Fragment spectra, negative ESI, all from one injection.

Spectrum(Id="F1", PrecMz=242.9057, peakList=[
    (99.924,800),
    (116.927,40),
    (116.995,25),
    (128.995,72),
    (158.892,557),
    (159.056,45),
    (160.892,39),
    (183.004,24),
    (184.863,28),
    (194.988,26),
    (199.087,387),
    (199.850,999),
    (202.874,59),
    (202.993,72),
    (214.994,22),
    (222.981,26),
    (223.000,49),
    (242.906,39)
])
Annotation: Likely inorganic or metal-containing ion. The spectrum may be mixed. Eluted at 798 s. Collision energy 40.

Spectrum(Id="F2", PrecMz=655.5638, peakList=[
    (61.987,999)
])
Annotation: Tentative composition C38H75N2O6-. Another ion of the same compound would help confirm this. Much of the strong signal is not assigned to this ion. Eluted at 801 s. Collision energy 40.

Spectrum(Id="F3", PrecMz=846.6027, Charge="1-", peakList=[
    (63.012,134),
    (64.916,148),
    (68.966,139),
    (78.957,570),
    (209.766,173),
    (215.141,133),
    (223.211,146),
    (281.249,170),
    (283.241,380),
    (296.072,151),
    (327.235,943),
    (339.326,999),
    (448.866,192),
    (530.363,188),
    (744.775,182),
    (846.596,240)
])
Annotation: Composition C49H85NO8P-; not identified further. This scan alone may not settle the call. Eluted at 801 s. Collision energy 40.

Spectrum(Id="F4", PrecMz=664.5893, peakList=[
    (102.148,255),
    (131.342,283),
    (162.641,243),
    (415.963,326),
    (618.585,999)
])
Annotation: Tentative composition C41H78NO5-. This scan alone may not settle the call. Much of the strong signal is not assigned to this ion. Eluted at 804 s. Collision energy 40.

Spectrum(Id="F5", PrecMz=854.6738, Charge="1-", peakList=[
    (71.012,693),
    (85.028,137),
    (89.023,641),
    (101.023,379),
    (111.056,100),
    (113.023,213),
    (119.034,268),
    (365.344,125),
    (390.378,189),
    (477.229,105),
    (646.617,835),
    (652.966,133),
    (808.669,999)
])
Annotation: Composition C49H92NO10-; not identified further. Eluted at 805 s. Collision energy 40.

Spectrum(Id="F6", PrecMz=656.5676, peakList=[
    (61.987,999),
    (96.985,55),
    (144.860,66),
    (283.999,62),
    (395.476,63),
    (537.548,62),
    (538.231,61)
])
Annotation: Likely inorganic or metal-containing ion. Eluted at 805 s. Collision energy 40.

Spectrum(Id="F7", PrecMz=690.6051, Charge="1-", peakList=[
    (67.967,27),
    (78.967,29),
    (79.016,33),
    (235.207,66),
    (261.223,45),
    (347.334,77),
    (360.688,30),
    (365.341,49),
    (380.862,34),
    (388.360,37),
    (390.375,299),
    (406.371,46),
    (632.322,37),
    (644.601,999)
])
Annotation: Composition C43H80NO5-; not identified further. Eluted at 806 s. Collision energy 40.

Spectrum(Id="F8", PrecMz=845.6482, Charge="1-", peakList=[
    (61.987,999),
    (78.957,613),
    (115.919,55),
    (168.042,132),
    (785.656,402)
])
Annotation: Tentative composition C47H91NO9P-. The selected precursor is its M+1 isotope peak. Eluted at 806 s. Collision energy 40.

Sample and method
Organism or sample type: Mus musculus
Instrument: Thermo Q Exactive Plus Orbitrap
Preparation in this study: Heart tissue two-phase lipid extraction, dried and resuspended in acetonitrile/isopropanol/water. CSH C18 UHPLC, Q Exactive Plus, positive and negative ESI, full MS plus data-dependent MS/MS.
Time: 8 weeks post-surgery
Method: negative ion mode, reversed phase C18
Material: heart
Genotype: Fgf21 floxed control (wild type)
Treatment: sham surgery (control)
Data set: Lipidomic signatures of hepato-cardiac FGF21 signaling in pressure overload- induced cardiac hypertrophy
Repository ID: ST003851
